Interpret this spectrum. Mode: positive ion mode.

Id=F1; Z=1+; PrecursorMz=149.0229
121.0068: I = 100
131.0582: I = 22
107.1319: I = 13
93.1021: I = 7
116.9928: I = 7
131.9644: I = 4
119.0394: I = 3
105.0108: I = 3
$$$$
Tentative composition C8H5O3+. A better scan would help confirm this. Some main peaks are unassigned, so the spectrum may be mixed. RT = 6.2 min

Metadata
Species: Homo sapiens
Instrument: LTQ Orbitrap Velos (Thermo Scientific)
Material: maternal plasma
Title: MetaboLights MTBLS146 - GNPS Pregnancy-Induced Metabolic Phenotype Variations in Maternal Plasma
